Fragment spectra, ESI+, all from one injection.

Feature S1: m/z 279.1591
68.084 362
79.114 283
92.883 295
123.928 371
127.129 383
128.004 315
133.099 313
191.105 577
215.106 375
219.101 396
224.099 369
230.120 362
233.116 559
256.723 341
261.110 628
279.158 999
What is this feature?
C16H23O4+; most likely C16H22O4 as [M+H]+. No structure assigned. It comes off at 0.1 min.

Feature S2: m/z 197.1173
56.934 41
65.057 42
68.904 40
100.928 45
123.080 74 C8H11O+ (loss of C3H6O2)
130.019 45
133.101 94 C10H13+ (loss of CH2O2 + H2O)
135.116 181 C10H15+ (loss of CH2O3)
137.059 53 C8H9O2+ (loss of C3H8O)
151.075 168 C9H11O2+ (loss of C2H6O)
151.112 42
161.096 154 C11H13O+ (loss of 2 H2O)
165.056 50
179.070 57
179.106 507 C11H15O2+ (loss of H2O)
182.197 43
183.030 43
197.117 999 C11H17O3+ (precursor)
What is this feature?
Tentatively Loliolide, CC1(C)CC(O)CC2(C)OC(=O)C=C12 (C11H16O3, [M+H]+). It comes off at 0.1 min.
Structure candidates for C11H16O3 [M+H]+, most likely first: Loliolide, CC1(C)CC(O)CC2(C)OC(=O)C=C12 0.59 | not listed 0.41

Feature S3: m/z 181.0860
60.051 34
70.901 33
88.925 37
93.070 67 C7H9+ (loss of C3H4O3)
107.085 47 C8H11+ (loss of C2H2O3)
121.064 46 C8H9O+ (loss of C2H4O2)
121.101 47
135.079 164 C9H11O+ (loss of CH2O2)
135.117 73
139.075 108 C8H11O2+ (loss of C2H2O)
153.055 77 C8H9O3+ (loss of C2H4)
153.089 143
163.075 107 C10H11O2+ (loss of H2O)
163.112 95
166.078 46
181.086 999 C10H13O3+ (precursor)
What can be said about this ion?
C10H13O3+; most likely C10H12O3 as [M+H]+. No structure assigned. It comes off at 0.4 min.
Structure candidates for C10H12O3 [M+H]+, most likely first: COc1ccc(CCC(=O)O)cc1 0.11 | not listed 0.89

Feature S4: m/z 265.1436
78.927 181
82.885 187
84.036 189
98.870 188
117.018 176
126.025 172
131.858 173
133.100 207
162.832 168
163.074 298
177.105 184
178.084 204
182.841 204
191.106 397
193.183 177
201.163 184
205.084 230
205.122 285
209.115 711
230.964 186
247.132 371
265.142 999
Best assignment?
Ion formula C15H21O4+; adduct and structure open. It comes off at 0.4 min.

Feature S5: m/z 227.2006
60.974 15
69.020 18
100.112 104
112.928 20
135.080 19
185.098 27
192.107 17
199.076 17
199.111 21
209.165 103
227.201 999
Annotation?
No formula scored well. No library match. It comes off at 0.5 min.

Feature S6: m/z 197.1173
123.080 56 C8H11O+ (loss of C3H6O2)
133.101 45 C10H13+ (loss of CH2O2 + H2O)
135.003 44
135.117 150 C10H15+ (loss of CH2O3)
137.060 48 C8H9O2+ (loss of C3H8O)
137.096 93 C9H13O+ (loss of C2H4O2)
151.076 110 C9H11O2+ (loss of C2H6O)
161.096 65 C11H13O+ (loss of 2 H2O)
166.831 52
175.166 41
179.070 55
179.106 487 C11H15O2+ (loss of H2O)
197.117 999 C11H17O3+ (precursor)
What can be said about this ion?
Likely Loliolide, CC1(C)CC(O)CC2(C)OC(=O)C=C12 or a close isomer (C11H16O3, [M+H]+). Likely class: Benzofurans. It comes off at 0.5 min.
Structure candidates for C11H16O3 [M+H]+, most likely first: Loliolide, CC1(C)CC(O)CC2(C)OC(=O)C=C12 0.42 | not listed 0.58

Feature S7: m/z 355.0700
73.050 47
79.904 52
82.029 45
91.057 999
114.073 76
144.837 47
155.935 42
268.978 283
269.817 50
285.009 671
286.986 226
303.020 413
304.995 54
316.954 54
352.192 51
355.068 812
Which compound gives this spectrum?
Reads as siloxane background ion. This scan alone may not settle the call. It comes off at 0.5 min.

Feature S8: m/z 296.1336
84.044 621 C4H6NO+
102.055 22
103.039 202 C4H7O3+
130.049 143 C5H8NO3+
158.081 504 C7H12NO3+
159.065 218 C7H11O4+
176.091 300 C7H14NO4+
186.076 430 C8H12NO4+
187.060 22
187.079 24
204.086 999 C8H14NO5+ (loss of C3H8O3)
205.089 53
222.097 25
278.123 241 C11H20NO7+ (loss of H2O)
296.133 279 C11H22NO8+ (precursor)
What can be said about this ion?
Tentatively bis(2,3-dihydroxypropyl) (2S)-2-aminopentanedioate, NC(CCC(=O)OCC(O)CO)C(=O)OCC(O)CO (C11H21NO8, [M+H]+). Likely class: Carboxylic acids and derivatives. It comes off at 0.6 min.
Structure candidates for C11H21NO8 [M+H]+, most likely first: bis(2,3-dihydroxypropyl) (2S)-2-aminopentanedioate, NC(CCC(=O)OCC(O)CO)C(=O)OCC(O)CO 0.63 | not listed 0.37

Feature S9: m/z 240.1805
89.059 86 C4H9O2+
103.038 117 C4H7O3+
120.080 999
133.085 95
151.096 24
166.086 37
177.111 21
195.122 322 C8H19O5+ (loss of C2H7N)
222.075 33
222.111 44
What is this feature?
Ion formula C10H26NO5+; adduct and structure open. Likely class: Organooxygen compounds. This scan alone may not settle the call. It comes off at 1.4 min.

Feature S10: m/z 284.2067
70.065 42
86.096 27
89.059 429 C4H9O2+
103.039 23
107.070 45 C4H11O3+
114.091 38
133.086 689 C6H13O3+
151.096 106 C6H15O4+
177.112 131
188.127 24
195.122 67 C8H19O5+ (loss of C4H11NO)
197.100 28
211.144 170
216.123 183
239.148 999 C10H23O6+ (loss of C2H7N)
240.153 49
What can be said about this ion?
Tentatively 3,6,9,12,15-Pentaoxaheptadecan-1-ol, CCOCCOCCOCCOCCOCCO (C12H26O6, [M+NH4]+). Likely class: Organooxygen compounds. It comes off at 2.2 min.
Structure candidates for C12H26O6 [M+NH4]+, most likely first: 3,6,9,12,15-Pentaoxaheptadecan-1-ol, CCOCCOCCOCCOCCOCCO 0.53 | not listed 0.47

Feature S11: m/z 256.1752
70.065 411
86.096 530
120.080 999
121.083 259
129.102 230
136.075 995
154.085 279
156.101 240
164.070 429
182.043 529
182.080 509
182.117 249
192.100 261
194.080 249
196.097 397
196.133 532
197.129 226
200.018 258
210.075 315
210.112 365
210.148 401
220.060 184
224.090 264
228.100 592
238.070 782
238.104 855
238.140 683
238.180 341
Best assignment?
Best ion formula, uncertain: C10H26NO6+. This ion alone may not settle the call. It comes off at 2.2 min.

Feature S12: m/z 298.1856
70.065 71
86.096 98
87.044 96 C4H7O2+
89.059 260 C4H9O2+
103.038 755 C4H7O3+
107.070 69 C4H11O3+
120.080 96
121.085 345 C5H13O3+
131.070 351 C6H11O3+
133.085 716 C6H13O3+
136.075 61
147.065 163 C6H11O4+
151.096 96 C6H15O4+
163.096 78 C7H15O4+
168.028 292
178.072 141
186.112 155 C9H16NO3+
206.044 218
207.122 999 C9H19O5+ (loss of C3H9NO2)
224.055 291
235.117 375 C10H19O6+ (loss of C2H9NO)
252.121 63
253.128 793 C10H21O7+ (loss of C2H7N)
262.107 75
280.079 172
280.119 136
280.155 76
280.190 174
Annotation?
C12H28NO7+; most likely C12H24O7 as [M+NH4]+. No structure assigned. It comes off at 2.3 min.
Structure candidates for C12H24O7 [M+NH4]+, most likely first: CCOC(=O)COCCOCCOCCOCCO 0.26 | not listed 0.74

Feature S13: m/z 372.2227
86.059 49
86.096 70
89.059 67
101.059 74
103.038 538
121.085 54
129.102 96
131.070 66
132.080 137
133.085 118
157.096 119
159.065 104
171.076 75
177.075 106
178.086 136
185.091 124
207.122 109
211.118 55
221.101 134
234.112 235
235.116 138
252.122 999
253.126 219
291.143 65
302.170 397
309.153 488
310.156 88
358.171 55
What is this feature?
Best ion formula, uncertain: C15H34NO9+. This scan alone may not settle the call. It comes off at 2.3 min.

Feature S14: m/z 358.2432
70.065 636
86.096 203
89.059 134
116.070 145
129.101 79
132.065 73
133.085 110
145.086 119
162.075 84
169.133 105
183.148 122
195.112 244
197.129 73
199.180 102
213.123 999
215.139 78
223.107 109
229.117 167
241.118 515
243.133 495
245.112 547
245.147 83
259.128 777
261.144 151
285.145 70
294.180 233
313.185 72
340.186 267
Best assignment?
Best ion formula, uncertain: C15H36NO8+. This scan alone may not settle the call. It comes off at 2.4 min.

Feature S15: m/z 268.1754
70.065 96
84.080 84
86.096 176
103.038 132 C4H7O3+
117.054 999 C5H9O3+
120.080 518
129.102 188
154.050 60
163.096 147 C7H15O4+
166.085 119 C9H12NO2+
176.034 91
176.106 62
191.090 65 C8H15O5+ (loss of C3H11NO)
194.044 93
194.080 130
194.117 221
208.060 75
208.097 66
222.111 150
223.117 710 C9H19O6+ (loss of C2H7N)
226.107 79
232.096 98
232.133 60
236.091 104
250.070 280
250.106 453
250.140 149
250.177 139
What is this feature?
Ion formula C11H26NO6+; adduct and structure open. Likely class: Carboxylic acids and derivatives. This scan alone may not settle the call. It comes off at 2.6 min.

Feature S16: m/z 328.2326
89.059 704 C4H9O2+
90.062 25
107.070 64 C4H11O3+
133.085 999 C6H13O3+
134.089 51
151.096 49 C6H15O4+
177.112 321 C8H17O4+
195.122 96 C8H19O5+
221.138 23
239.148 105 C10H23O6+ (loss of C4H11NO)
283.174 853 C12H27O7+ (loss of C2H7N)
284.178 81
What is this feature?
C14H34NO7+; most likely C14H30O7 as [M+NH4]+. No structure assigned. Likely class: Organooxygen compounds. It comes off at 2.6 min.
Structure candidates for C14H30O7 [M+NH4]+, most likely first: CCOCCOCCOCCOCCOCCOCCO 0.61 | not listed 0.39

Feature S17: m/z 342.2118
70.065 89
86.096 182
87.044 151 C4H7O2+
89.059 475 C4H9O2+
103.038 999 C4H7O3+
107.070 64 C4H11O3+
129.102 122
131.070 361 C6H11O3+
133.085 539 C6H13O3+
147.065 178 C6H11O4+
163.096 191 C7H15O4+
165.112 84 C7H17O4+
172.096 60 C8H14NO3+
175.096 278 C8H15O4+
177.112 307 C8H17O4+
191.091 131
235.118 62
250.106 80
251.148 191 C11H23O6+ (loss of C3H9NO2)
269.159 180 C11H25O7+ (loss of C3H7NO)
278.100 67
279.145 78
296.116 61
297.154 481 C12H25O8+ (loss of C2H7N)
306.136 84
324.106 145
324.149 128
324.188 88
Best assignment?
Tentatively CCOC(=O)COCCOCCOCCOCCOCCO or a related isomer (C14H28O8, [M+NH4]+). It comes off at 2.7 min.
Structure candidates for C14H28O8 [M+NH4]+, most likely first: CCOC(=O)COCCOCCOCCOCCOCCO 0.42 | not listed 0.58

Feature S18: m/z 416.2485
70.065 97
72.080 143
86.096 193
87.043 154 C4H7O2+
89.059 377 C4H9O2+
101.059 143 C5H9O2+
103.038 999 C4H7O3+
118.086 247
129.101 147
131.070 222 C6H11O3+
133.085 357 C6H13O3+
136.061 90
136.075 100
147.064 145 C6H11O4+
159.065 462 C7H11O4+
163.096 101 C7H15O4+
175.096 186 C8H15O4+
177.076 238 C7H13O5+
177.111 135 C8H17O4+
197.128 294
203.091 104 C9H15O5+
221.101 170 C9H17O6+
271.164 91
279.143 158
343.184 91
353.179 478 C15H29O9+ (loss of C2H9NO)
354.182 90
399.153 94
What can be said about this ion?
Best ion formula, uncertain: C17H38NO10+. This scan alone may not settle the call. It comes off at 2.7 min.

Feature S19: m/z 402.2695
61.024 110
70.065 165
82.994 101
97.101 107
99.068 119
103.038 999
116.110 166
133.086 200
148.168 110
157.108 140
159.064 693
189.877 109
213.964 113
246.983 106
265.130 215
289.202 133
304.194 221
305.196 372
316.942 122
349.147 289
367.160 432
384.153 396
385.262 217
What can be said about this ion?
Best ion formula, uncertain: C17H40NO9+. This scan alone may not settle the call. It comes off at 2.7 min.

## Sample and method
Source given for the study: environmental samples
MS platform: LTQ Orbitrap Elite
Sample metadata: extract: PPL solid-phase extraction; latitude and longitude as deposited: 32.58 N, 117.13 W; material: seawater or river water; method: LC-MS/MS positive mode, LTQ Orbitrap Elite; setting: surf zone; site: Imperial Beach
Data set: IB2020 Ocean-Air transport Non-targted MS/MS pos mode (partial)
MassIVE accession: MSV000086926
